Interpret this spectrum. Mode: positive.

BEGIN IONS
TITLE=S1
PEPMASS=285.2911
188.828 8
204.887 8
227.120 13
240.231 100 C15H30NO+
241.234 12
246.857 11
261.126 5
END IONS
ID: C17H37N2O+; most likely C17H36N2O as [M+H]+. No structure assigned. This scan alone may not settle the call. Eluted at 5.3 min.
Possible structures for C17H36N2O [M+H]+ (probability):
N-[3-(Dimethylamino)propyl]dodecanamide, CCCCCCCCCCCC(=O)NCCCN(C)C: 25%
N-[2-(dimethylamino)ethyl]tridecanamide, CCCCCCCCCCCCC(=O)NCCN(C)C: 10%
N-[3-(ethylamino)propyl]dodecanamide, CCCCCCCCCCCC(=O)NCCCNCC: 3%
other: 62%

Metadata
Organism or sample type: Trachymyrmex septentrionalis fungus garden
MS platform: maXis
Study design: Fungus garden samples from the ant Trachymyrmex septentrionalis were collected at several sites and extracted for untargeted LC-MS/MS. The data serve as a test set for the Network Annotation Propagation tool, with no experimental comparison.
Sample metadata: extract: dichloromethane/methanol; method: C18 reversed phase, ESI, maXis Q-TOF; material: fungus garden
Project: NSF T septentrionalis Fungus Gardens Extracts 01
